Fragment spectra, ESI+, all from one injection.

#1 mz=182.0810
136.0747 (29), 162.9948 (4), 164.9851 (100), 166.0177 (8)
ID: Best ion formula, uncertain: C9H12NO3+. This scan alone may not settle the call. Some main peaks are unassigned, so the spectrum may be mixed. RT = 11.8 min CE 35.

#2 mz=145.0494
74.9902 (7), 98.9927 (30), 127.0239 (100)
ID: Best ion formula, uncertain: C6H9O4+. This scan alone may not settle the call. Some main peaks are unassigned, so the spectrum may be mixed. RT = 11.8 min CE 35.

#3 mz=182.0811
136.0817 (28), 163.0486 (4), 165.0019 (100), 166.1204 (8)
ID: Best ion formula, uncertain: C9H12NO3+. This scan alone may not settle the call. Some main peaks are unassigned, so the spectrum may be mixed. RT = 11.9 min CE 35.

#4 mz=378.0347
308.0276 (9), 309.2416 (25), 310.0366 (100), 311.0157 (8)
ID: Reads as inorganic or metal-containing ion. This scan alone may not settle the call. RT = 11.9 min CE 35.

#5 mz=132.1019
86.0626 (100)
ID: Best ion formula, uncertain: C6H14NO2+. Some main peaks are unassigned, so the spectrum may be mixed. RT = 11.9 min CE 35.

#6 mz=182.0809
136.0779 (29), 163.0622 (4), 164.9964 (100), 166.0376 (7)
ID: Best ion formula, uncertain: C9H12NO3+. This scan alone may not settle the call. Some main peaks are unassigned, so the spectrum may be mixed. RT = 11.9 min CE 35.

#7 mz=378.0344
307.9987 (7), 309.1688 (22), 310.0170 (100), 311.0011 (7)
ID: Reads as inorganic or metal-containing ion. This scan alone may not settle the call. RT = 11.9 min CE 35.

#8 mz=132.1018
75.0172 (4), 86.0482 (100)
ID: Best ion formula, uncertain: C6H14NO2+. Some main peaks are unassigned, so the spectrum may be mixed. RT = 11.9 min CE 35.

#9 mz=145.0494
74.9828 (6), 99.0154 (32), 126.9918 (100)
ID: Best ion formula, uncertain: C6H9O4+. This scan alone may not settle the call. Some main peaks are unassigned, so the spectrum may be mixed. RT = 11.9 min CE 35.

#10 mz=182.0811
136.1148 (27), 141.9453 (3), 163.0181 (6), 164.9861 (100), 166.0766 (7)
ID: Best ion formula, uncertain: C9H12NO3+. This scan alone may not settle the call. Some main peaks are unassigned, so the spectrum may be mixed. RT = 11.9 min CE 35.

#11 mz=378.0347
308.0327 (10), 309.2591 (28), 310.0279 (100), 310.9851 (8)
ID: Reads as inorganic or metal-containing ion. This scan alone may not settle the call. RT = 11.9 min CE 35.

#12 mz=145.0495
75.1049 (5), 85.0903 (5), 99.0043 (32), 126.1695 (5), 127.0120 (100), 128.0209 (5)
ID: Best ion formula, uncertain: C6H9O4+. This scan alone may not settle the call. Some main peaks are unassigned, so the spectrum may be mixed. RT = 11.9 min CE 35.

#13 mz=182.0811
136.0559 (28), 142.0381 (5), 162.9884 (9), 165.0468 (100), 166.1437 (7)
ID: Best ion formula, uncertain: C9H12NO3+. This scan alone may not settle the call. Some main peaks are unassigned, so the spectrum may be mixed. RT = 12.0 min CE 35.

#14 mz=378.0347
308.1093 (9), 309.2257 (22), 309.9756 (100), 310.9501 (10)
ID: Reads as inorganic or metal-containing ion. This scan alone may not settle the call. RT = 12.0 min CE 35.

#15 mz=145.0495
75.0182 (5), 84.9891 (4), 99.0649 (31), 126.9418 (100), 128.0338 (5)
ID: Best ion formula, uncertain: C6H9O4+. This scan alone may not settle the call. Some main peaks are unassigned, so the spectrum may be mixed. RT = 12.0 min CE 35.

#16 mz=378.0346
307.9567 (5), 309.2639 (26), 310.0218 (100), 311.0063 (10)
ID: Reads as inorganic or metal-containing ion. This scan alone may not settle the call. RT = 12.0 min CE 35.

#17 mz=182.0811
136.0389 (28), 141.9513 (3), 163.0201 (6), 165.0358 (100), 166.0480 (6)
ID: Best ion formula, uncertain: C9H12NO3+. This scan alone may not settle the call. Some main peaks are unassigned, so the spectrum may be mixed. RT = 12.0 min CE 35.

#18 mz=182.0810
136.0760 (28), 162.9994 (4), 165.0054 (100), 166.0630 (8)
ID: Best ion formula, uncertain: C9H12NO3+. Some main peaks are unassigned, so the spectrum may be mixed. RT = 12.0 min CE 35.

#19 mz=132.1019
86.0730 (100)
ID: Ion formula C6H14NO2+; adduct and structure open. This scan alone may not settle the call. RT = 12.0 min CE 35.

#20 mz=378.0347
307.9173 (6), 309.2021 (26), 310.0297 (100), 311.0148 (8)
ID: Reads as inorganic or metal-containing ion. This scan alone may not settle the call. RT = 12.0 min CE 35.

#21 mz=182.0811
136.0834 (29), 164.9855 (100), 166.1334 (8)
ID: Best ion formula, uncertain: C9H12NO3+. This scan alone may not settle the call. Some main peaks are unassigned, so the spectrum may be mixed. RT = 12.0 min CE 35.

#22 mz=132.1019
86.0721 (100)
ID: Ion formula C6H14NO2+; adduct and structure open. This scan alone may not settle the call. RT = 12.0 min CE 35.

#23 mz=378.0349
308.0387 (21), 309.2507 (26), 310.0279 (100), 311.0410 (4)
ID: Reads as inorganic or metal-containing ion. This scan alone may not settle the call. RT = 12.1 min CE 35.

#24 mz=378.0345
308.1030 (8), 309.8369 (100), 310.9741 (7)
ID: Reads as inorganic or metal-containing ion. This scan alone may not settle the call. RT = 12.1 min CE 35.

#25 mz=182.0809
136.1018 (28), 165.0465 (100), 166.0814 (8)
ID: Best ion formula, uncertain: C9H12NO3+. This scan alone may not settle the call. Some main peaks are unassigned, so the spectrum may be mixed. RT = 12.1 min CE 35.

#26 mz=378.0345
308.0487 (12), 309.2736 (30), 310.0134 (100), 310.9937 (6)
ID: Reads as inorganic or metal-containing ion. This scan alone may not settle the call. RT = 12.1 min CE 35.

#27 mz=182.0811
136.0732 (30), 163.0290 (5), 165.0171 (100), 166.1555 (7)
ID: Best ion formula, uncertain: C9H12NO3+. This scan alone may not settle the call. Some main peaks are unassigned, so the spectrum may be mixed. RT = 12.1 min CE 35.

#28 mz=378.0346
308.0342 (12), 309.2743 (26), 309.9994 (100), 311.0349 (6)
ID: Reads as inorganic or metal-containing ion. This scan alone may not settle the call. RT = 12.1 min CE 35.

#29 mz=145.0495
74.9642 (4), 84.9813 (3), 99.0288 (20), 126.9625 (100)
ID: Best ion formula, uncertain: C6H9O4+. This scan alone may not settle the call. Some main peaks are unassigned, so the spectrum may be mixed. RT = 12.1 min CE 35.

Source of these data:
Listed for the study as a whole: Jatropha curcas, blank sample
MS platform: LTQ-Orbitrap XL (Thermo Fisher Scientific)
Sample: organism: Jatropha curcas; tissue: fruit; dev stage: stage 2; isolate: KDRI2022_SE15_JC0002
Project: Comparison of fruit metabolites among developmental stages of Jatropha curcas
